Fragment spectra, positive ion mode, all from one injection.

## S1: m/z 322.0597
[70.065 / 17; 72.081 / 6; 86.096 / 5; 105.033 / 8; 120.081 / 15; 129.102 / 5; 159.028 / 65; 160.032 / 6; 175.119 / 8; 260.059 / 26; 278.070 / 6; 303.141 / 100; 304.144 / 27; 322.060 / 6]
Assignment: Small ions: 120.081 C8H10N+, 72.081 C4H10N+, 70.065 C4H8N+. Eluted at 1.1 min.

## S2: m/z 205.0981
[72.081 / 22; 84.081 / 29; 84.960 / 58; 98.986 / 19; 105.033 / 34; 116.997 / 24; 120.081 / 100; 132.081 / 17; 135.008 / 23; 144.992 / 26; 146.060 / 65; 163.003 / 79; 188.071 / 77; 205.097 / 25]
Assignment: Mass differences fit NH3 to 188.071. Small ions: 120.081 C8H10N+, 84.081 C5H10N+, 72.081 C4H10N+. Eluted at 1.2 min.

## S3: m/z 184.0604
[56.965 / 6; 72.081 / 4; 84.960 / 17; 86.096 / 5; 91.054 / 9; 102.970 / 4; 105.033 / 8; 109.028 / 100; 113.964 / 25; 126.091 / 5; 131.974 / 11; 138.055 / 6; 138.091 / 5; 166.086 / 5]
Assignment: Peaks explained: 138.055 C7H8NO2+, 109.028 C6H5O2+, 105.033 C7H5O+, 91.054 C7H7+. Ion formula probably C8H10NO4+. Likely class: Carboxylic acids and derivatives. Eluted at 1.2 min.

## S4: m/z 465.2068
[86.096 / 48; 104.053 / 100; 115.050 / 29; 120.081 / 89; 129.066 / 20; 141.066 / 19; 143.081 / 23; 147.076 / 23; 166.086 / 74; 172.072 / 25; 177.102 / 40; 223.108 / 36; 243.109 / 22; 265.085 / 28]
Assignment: Small ions: 120.081 C8H10N+, 115.050 C4H7N2O2+, 86.096 C5H12N+. Eluted at 1.3 min.

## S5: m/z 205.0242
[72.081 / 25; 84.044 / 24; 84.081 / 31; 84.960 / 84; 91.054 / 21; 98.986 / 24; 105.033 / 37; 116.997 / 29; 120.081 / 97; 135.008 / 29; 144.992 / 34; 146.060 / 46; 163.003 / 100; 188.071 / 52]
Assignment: Small ions: 91.054 C7H7+. Eluted at 1.3 min.

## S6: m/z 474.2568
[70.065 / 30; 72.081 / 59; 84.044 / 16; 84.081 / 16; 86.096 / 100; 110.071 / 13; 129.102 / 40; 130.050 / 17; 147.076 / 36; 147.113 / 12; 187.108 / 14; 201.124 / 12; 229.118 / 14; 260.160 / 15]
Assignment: Main product ions: 147.076 C5H11N2O3+, 130.050 C5H8NO3+, 129.102 C6H13N2O+, 86.096 C5H12N+, 72.081 C4H10N+, 70.065 C4H8N+. Ion formula probably C20H36N5O8+. Eluted at 1.3 min.

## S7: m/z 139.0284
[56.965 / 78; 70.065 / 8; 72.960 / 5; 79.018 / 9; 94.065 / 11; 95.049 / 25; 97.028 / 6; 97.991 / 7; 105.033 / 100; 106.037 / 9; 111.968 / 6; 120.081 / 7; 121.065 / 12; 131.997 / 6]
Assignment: Small ions: 79.018 C5H3O+. Eluted at 1.3 min.

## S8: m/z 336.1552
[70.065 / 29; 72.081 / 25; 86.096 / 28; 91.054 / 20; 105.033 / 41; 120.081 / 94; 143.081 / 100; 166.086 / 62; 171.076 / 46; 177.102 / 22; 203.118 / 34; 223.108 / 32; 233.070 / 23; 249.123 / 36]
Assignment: Candidate ion formulas, none certain: C16H22N3O5+, score 0.63. If right, neutral C16H21N3O5, [M+H]+. Assuming C16H22N3O5+: assigned ions: 143.081 C6H11N2O2+, 120.081 C8H10N+. Eluted at 1.3 min.

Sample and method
Source: Homo sapiens
Instrument: Q Exactive
Study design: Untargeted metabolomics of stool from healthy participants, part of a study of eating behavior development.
Clinical group: healthy
Method: C18 RP-UHPLC, Q Exactive, positive mode
Extract: ethanol-water (9:1)
Material: stool
Data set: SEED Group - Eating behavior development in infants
Keywords: Metabolomics
